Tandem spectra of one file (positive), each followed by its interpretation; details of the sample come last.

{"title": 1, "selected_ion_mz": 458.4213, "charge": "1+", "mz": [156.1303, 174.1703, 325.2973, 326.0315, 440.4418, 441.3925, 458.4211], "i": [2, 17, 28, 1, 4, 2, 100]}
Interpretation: Ion formula probably C27H56NO4+. A better scan would help confirm this. tR 14.5 min.

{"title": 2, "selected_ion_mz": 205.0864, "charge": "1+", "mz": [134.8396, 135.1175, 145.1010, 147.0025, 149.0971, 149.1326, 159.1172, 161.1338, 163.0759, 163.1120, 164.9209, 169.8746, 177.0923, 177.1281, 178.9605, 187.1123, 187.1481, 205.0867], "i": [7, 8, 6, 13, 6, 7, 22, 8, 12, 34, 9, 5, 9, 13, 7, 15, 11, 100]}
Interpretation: The ion is C12H13O3+. A better scan would help confirm this. tR 14.6 min.

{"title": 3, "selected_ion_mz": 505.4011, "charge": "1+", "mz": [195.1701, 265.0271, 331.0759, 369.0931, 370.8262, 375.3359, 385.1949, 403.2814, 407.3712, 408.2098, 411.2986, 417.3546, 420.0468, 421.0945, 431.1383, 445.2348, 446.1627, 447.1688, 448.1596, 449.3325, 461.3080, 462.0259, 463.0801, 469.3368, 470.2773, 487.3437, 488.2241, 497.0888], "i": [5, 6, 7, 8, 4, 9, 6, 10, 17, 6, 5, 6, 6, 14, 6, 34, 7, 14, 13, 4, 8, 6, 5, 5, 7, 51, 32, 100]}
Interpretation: Ion formula probably C30H53N2O4+. A better scan would help confirm this. Some main peaks are unassigned, so the spectrum may be mixed. tR 14.6 min.

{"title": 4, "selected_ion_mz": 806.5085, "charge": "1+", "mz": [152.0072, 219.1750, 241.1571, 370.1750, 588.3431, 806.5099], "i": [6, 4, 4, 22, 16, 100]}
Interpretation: Tentatively CC(C)Cc1cc(Cn2c(=O)n(Cc3cc(CC(C)C)c(O)c(C(C)(C)C)c3)c(=O)n(Cc3cc(CC(C)C)c(O)c(C(C)(C)C)c3)c2=O)cc(C(C)(C)C)c1O or a related isomer (C48H69N3O6, [M+Na]+). tR 14.2 min.
Fragment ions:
  152.0072 = C3H3N3NaO3+
  219.1750 = C15H23O+
  241.1571 = C15H22NaO+
  370.1750 = C18H25N3NaO4+
  806.5099 = C48H69N3NaO6+ precursor
Chance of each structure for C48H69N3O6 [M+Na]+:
  Irganox 3114, CC(C)(C)c1cc(Cn2c(=O)n(Cc3cc(C(C)(C)C)c(O)c(C(C)(C)C)c3)c(=O)n(Cc3cc(C(C)(C)C)c(O)c(C(C)(C)C)c3)c2=O)cc(C(C)(C)C)c1O: 0.30
  CC(C)Cc1cc(Cn2c(=O)n(Cc3cc(CC(C)C)c(O)c(C(C)(C)C)c3)c(=O)n(Cc3cc(CC(C)C)c(O)c(C(C)(C)C)c3)c2=O)cc(C(C)(C)C)c1O: 0.03
  something else: 0.67

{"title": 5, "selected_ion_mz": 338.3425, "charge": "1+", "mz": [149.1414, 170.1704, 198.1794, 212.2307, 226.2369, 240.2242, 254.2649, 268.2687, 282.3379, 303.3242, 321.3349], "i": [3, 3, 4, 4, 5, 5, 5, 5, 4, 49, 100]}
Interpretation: The ion is C22H44NO+. A better scan would help confirm this. Some main peaks are unassigned, so the spectrum may be mixed. tR 14.4 min.

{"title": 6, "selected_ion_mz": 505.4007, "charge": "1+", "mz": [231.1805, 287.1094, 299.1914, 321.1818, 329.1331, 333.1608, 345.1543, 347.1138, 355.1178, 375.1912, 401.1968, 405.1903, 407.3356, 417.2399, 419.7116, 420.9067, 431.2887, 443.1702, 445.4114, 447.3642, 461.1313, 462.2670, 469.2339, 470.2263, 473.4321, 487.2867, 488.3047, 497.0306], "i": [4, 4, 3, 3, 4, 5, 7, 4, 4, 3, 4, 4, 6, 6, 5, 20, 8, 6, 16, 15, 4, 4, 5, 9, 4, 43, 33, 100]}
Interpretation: Ion formula probably C30H53N2O4+. A better scan would help confirm this. Some main peaks are unassigned, so the spectrum may be mixed. tR 14.7 min.

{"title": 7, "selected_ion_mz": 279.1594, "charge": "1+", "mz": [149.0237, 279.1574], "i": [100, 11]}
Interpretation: Likely formula C16H22O4 ([M+H]+, ion C16H23O4+). tR 14.3 min.
Fragment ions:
  149.0237 = C8H5O3+
  279.1574 = C16H23O4+ precursor
Chance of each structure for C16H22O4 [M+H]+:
  Dibutyl phthalate, CCCCOC(=O)c1ccccc1C(=O)OCCCC: 0.35
  Diisobutyl phthalate, CC(C)COC(=O)c1ccccc1C(=O)OCC(C)C: 0.06
  Octyl hydrogen phthalate, CCCCCCCCOC(=O)c1ccccc1C(=O)O: 0.05
  something else: 0.54

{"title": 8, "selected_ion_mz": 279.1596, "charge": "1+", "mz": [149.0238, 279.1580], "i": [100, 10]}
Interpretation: Tentatively Dibutyl phthalate, CCCCOC(=O)c1ccccc1C(=O)OCCCC or a related isomer (C16H22O4, [M+H]+). Likely class: Benzene and substituted derivatives. tR 14.6 min.
Fragment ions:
  149.0238 = C8H5O3+
  279.1580 = C16H23O4+ precursor
Chance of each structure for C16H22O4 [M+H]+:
  Dibutyl phthalate, CCCCOC(=O)c1ccccc1C(=O)OCCCC: 0.52
  Diisobutyl phthalate, CC(C)COC(=O)c1ccccc1C(=O)OCC(C)C: 0.07
  MEHP, CCCCC(CC)COC(=O)c1ccccc1C(=O)O: 0.05
  something else: 0.36

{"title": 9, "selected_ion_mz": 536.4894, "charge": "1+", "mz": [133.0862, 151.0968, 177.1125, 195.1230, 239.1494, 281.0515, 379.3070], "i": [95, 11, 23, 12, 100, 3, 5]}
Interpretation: Small ions: 151.0968 C6H15O4+, 133.0862 C6H13O3+. Commonly read as 133.0862 (polyethylene glycol unit), though other structures fit. tR 14.0 min.

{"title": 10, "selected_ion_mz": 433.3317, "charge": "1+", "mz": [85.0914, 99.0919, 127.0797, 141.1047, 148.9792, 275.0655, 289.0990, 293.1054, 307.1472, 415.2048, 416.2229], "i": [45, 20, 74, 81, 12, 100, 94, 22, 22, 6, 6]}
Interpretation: Ion formula probably C27H45O4+. A better scan would help confirm this. Some main peaks are unassigned, so the spectrum may be mixed. tR 14.5 min.

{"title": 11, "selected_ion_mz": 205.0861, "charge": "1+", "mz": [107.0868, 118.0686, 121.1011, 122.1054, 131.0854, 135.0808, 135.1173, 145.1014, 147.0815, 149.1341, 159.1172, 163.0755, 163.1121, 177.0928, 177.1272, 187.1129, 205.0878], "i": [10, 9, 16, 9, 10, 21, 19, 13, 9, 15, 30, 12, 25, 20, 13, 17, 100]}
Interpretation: Ion formula probably C12H13O3+. A better scan would help confirm this. tR 14.1 min.

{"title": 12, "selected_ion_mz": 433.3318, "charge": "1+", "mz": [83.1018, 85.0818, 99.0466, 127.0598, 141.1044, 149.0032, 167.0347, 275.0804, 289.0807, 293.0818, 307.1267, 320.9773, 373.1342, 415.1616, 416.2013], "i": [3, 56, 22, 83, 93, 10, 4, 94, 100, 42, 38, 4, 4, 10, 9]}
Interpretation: The ion is C27H45O4+. A better scan would help confirm this. Some main peaks are unassigned, so the spectrum may be mixed. tR 14.0 min.

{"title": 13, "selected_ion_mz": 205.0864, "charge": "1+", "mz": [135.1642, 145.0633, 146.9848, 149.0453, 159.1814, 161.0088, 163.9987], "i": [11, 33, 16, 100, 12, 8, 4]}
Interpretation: The ion is C12H13O3+. A better scan would help confirm this. Some main peaks are unassigned, so the spectrum may be mixed. tR 14.6 min.

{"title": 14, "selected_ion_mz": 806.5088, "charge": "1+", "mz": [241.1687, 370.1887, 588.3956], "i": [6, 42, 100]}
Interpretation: Likely formula C48H69N3O6 ([M+Na]+, ion C48H69N3NaO6+). A better scan would help confirm this. tR 14.4 min.
Fragment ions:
  241.1687 = C14H22N2Na+
  370.1887 = C22H25N3NaO+
Chance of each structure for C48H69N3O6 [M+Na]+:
  Irganox 3114, CC(C)(C)c1cc(Cn2c(=O)n(Cc3cc(C(C)(C)C)c(O)c(C(C)(C)C)c3)c(=O)n(Cc3cc(C(C)(C)C)c(O)c(C(C)(C)C)c3)c2=O)cc(C(C)(C)C)c1O: 0.30
  something else: 0.70

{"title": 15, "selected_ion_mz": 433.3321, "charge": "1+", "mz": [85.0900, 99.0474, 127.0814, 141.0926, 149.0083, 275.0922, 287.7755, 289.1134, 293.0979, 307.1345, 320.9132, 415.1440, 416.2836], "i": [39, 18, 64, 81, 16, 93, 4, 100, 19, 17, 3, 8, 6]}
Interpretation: Ion formula probably C27H45O4+. A better scan would help confirm this. Some main peaks are unassigned, so the spectrum may be mixed. tR 14.6 min.

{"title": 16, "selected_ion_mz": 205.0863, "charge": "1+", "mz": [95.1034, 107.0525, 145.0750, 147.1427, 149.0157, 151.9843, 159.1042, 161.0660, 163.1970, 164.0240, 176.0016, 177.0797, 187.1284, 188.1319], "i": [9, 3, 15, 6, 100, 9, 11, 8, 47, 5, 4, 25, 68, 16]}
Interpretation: Ion formula probably C12H13O3+. A better scan would help confirm this. Some main peaks are unassigned, so the spectrum may be mixed. tR 13.9 min.

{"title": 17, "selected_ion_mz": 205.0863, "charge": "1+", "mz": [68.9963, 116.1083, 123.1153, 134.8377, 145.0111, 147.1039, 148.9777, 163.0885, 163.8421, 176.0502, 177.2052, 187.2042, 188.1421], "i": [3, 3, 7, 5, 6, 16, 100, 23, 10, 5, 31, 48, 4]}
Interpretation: Ion formula probably C12H13O3+. A better scan would help confirm this. Some main peaks are unassigned, so the spectrum may be mixed. tR 14.4 min.

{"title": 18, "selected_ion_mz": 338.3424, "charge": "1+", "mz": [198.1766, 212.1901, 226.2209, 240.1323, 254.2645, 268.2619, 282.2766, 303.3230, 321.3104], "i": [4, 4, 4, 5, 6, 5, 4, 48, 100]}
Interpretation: The ion is C22H44NO+. A better scan would help confirm this. Some main peaks are unassigned, so the spectrum may be mixed. tR 14.0 min.

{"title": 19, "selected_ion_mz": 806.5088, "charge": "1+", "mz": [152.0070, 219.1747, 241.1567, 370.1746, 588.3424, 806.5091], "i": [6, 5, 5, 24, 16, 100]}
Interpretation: Tentatively CC(C)Cc1cc(Cn2c(=O)n(Cc3cc(CC(C)C)c(O)c(C(C)(C)C)c3)c(=O)n(Cc3cc(CC(C)C)c(O)c(C(C)(C)C)c3)c2=O)cc(C(C)(C)C)c1O or a related isomer (C48H69N3O6, [M+Na]+). tR 14.4 min.
Fragment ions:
  152.0070 = C3H3N3NaO3+
  219.1747 = C15H23O+
  241.1567 = C15H22NaO+
  370.1746 = C18H25N3NaO4+
  806.5091 = C48H69N3NaO6+ precursor
Chance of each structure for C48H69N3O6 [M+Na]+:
  Irganox 3114, CC(C)(C)c1cc(Cn2c(=O)n(Cc3cc(C(C)(C)C)c(O)c(C(C)(C)C)c3)c(=O)n(Cc3cc(C(C)(C)C)c(O)c(C(C)(C)C)c3)c2=O)cc(C(C)(C)C)c1O: 0.30
  CC(C)Cc1cc(Cn2c(=O)n(Cc3cc(CC(C)C)c(O)c(C(C)(C)C)c3)c(=O)n(Cc3cc(CC(C)C)c(O)c(C(C)(C)C)c3)c2=O)cc(C(C)(C)C)c1O: 0.03
  something else: 0.67

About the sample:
Sample origin: Homo sapiens
MS platform: LTQ Velos ETD
Sample metadata: clinical group: reference population, no known metabolic disease; material: cerebrospinal fluid; method: LC-MS/MS lipidomics, positive mode
Data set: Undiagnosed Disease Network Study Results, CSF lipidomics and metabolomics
